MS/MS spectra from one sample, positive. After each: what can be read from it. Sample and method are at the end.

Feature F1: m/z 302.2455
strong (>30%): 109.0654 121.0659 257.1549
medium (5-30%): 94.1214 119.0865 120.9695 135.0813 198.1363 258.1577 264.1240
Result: Composition C18H33NNaO+; not identified further. Another ion of the same compound would help confirm this. Some main peaks are unassigned, so the spectrum may be mixed. tR 681 s.

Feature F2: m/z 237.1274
strong (>30%): 91.0553 [C7H7+ (C10H10O lost)]
medium (5-30%): 105.0711 [C8H9+ (C9H8O lost)] 133.0662 159.0821
weak (<5%): 131.0869
Result: Tentative composition C17H17O+. The call may need more than this one scan. (p = 0.80). tR 680 s.

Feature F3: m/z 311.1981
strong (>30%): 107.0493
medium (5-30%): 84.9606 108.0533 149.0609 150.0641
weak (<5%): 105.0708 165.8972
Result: Small ions: 107.0493 C7H7O+. Formula candidates: C14H32O5P+, score 0.12. tR 628 s.

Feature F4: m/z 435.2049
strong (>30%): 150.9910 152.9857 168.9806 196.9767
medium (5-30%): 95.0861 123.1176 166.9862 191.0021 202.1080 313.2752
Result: Small ions: 95.0861 C7H11+. tR 722 s.

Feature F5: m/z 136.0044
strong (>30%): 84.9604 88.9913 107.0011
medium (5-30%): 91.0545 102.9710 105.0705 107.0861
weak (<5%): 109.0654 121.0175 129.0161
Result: Unknown. tR 630 s.

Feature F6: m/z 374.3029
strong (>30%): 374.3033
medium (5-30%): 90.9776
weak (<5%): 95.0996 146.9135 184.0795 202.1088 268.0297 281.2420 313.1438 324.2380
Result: Tentative composition C22H41NNaO2+. Another ion of the same compound would help confirm this. tR 670 s.

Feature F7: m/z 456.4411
strong (>30%): 227.2007 [C14H27O2+] 228.2323 [C14H30NO+] 255.2319 [C16H31O2+] 256.2637 [C16H34NO+]
medium (5-30%): 88.0759 [C4H10NO+] 102.0915 [C5H12NO+] 257.2670 274.2741 [C16H36NO2+ (C12H22O lost)] 355.2154 456.4413 [precursor]
Result: Tentative composition C28H58NO3+. (p = 0.83). tR 628 s.

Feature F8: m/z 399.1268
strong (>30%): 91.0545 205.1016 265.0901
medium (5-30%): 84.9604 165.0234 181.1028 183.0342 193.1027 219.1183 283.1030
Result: Small ions: 91.0545 C7H7+. tR 632 s.

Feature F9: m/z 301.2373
strong (>30%): 111.0443 [C6H7O2+ (C11H26O2 lost)] 115.0756 [C6H11O2+ (C11H22O2 lost)] 121.0650 [C8H9O+ (C9H24O3 lost)] 257.1540
medium (5-30%): 97.0657 [C6H9O+] 109.0650 [C7H9O+ (C10H24O3 lost)] 129.0558 [C6H9O3+ (C11H24O lost)] 135.0816 [C9H11O+ (C8H22O3 lost)] 143.0704 [C7H11O3+ (C10H22O lost)] 265.1612
Result: Ion C17H33O4+, likely [M+H]+ of C17H32O4; structure open. (p = 0.78). tR 672 s.
Candidates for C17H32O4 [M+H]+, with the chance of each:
- 1-O-methyl 6-O-(8-methylnonyl) hexanedioate, COC(=O)CCCCC(=O)OCCCCCCCC(C)C: 8%
- 6-O-decyl 1-O-methyl hexanedioate, CCCCCCCCCCOC(=O)CCCCC(=O)OC (in silico): 5%
- not listed: 87%

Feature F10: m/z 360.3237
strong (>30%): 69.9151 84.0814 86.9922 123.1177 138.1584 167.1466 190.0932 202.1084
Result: Composition C22H43NNaO+; not identified further. Another ion of the same compound would help confirm this. Some main peaks are unassigned, so the spectrum may be mixed. tR 732 s.

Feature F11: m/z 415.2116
strong (>30%): 119.0858 [C9H11+]
medium (5-30%): 75.8814 88.0697 102.0325 122.0976 127.0602 172.0258
weak (<5%): 55.9659
Result: Tentative composition C24H31O6+. (p = 0.86). tR 798 s.
Candidates, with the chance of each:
- Schizandrin, COc1cc2c(c(OC)c1OC)-c1c(cc(OC)c(OC)c1OC)CC(C)(O)C(C)C2 as [M+H-H2O]+: 30%
- Dimethyldibenzylidene sorbitol, Cc1ccc(C2OC3COC(c4ccc(C)c(C)c4)OC3C(C(O)CO)O2)cc1C as [M+H]+: 4%
- not listed: 66%

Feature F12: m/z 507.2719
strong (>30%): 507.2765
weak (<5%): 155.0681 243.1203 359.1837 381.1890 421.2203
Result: Tentative composition C29H40NaO6+. This scan alone may not settle the call. tR 657 s.

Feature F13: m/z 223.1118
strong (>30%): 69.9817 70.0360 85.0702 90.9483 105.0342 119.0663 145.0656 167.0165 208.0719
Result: Tentative composition C16H15O+. Some main peaks are unassigned, so the spectrum may be mixed. tR 751 s.

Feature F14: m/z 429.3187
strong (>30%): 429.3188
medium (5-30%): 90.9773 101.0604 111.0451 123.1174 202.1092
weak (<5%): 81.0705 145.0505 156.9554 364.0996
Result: Small ions: 123.1174 C9H15+, 101.0604 C5H9O2+, 81.0705 C6H9+. tR 679 s.

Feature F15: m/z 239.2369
strong (>30%): 81.0706 [C6H9+ (C10H22O lost)] 95.0858 [C7H11+ (C9H20O lost)]
medium (5-30%): 51.9235 75.8792 83.0861 [C6H11+ (C10H20O lost)] 85.0652 [C5H9O+ (C11H22 lost)] 85.0798 109.1020 [C8H13+ (C8H18O lost)] 160.1296 214.9149
Result: A weak lead: FOH 16:2, C16H30O, [M+H]+. (p = 0.51). tR 719 s.

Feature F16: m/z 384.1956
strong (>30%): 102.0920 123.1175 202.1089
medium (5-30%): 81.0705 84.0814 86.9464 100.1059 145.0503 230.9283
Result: Small ions: 145.0503 C6H9O4+, 123.1175 C9H15+, 102.0920 C5H12NO+, 84.0814 C5H10N+, 81.0705 C6H9+. tR 726 s.

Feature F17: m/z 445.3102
strong (>30%): 81.0707 [C6H9+] 95.0864 [C7H11+] 109.1021 [C8H13+] 123.1177 [C9H15+ from *C=C(C)CCC=C(C)C] 149.1336 [C11H17+] 187.0755 [C12H11O2+ from *CC1=C(C)C(=O)c2ccccc2C1=O]
medium (5-30%): 90.9775 93.0706 [C7H9+] 121.1022 [C9H13+] 171.0811 [C12H11O+]
Result: [M+H]+ of C31H40O2, probably Menaquinone-4, CC(C)=CCCC(C)=CCCC(C)=CCCC(C)=CCC1=C(C)C(=O)c2ccccc2C1=O. Likely class: Prenol lipids. (p = 0.76). tR 655 s.
Candidates, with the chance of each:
- Menaquinone-4, CC(C)=CCCC(C)=CCCC(C)=CCCC(C)=CCC1=C(C)C(=O)c2ccccc2C1=O as [M+H]+: 76%
- CC(C)=CCCC(C)=CCCC(C)=CCCC1(C)C=Cc2c(C)c(O)c3ccccc3c2O1 as [M+H]+: 11%
- CC(C)=CCCC(C)=CCCC(C)=CCCC(C)=CCCC1=CC(=O)c2ccccc2C1=O as [M+H]+: 5%
- CC(C)=CCCC(C)=CCCC(C)=CCCC(C)(O)C=Cc1c(C)c(O)c2ccccc2c1O as [M+H-H2O]+: 3%
- not listed: 5%

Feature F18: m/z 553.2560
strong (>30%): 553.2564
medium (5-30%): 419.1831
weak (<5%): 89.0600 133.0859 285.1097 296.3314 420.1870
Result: Small ions: 133.0859 C6H13O3+, 89.0600 C4H9O2+. tR 683 s.

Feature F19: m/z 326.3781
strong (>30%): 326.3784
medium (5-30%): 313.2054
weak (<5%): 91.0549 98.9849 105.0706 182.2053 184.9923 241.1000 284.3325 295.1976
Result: Small ions: 105.0706 C8H9+, 91.0549 C7H7+. tR 651 s.

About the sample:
Instrument: Thermo Fusion
This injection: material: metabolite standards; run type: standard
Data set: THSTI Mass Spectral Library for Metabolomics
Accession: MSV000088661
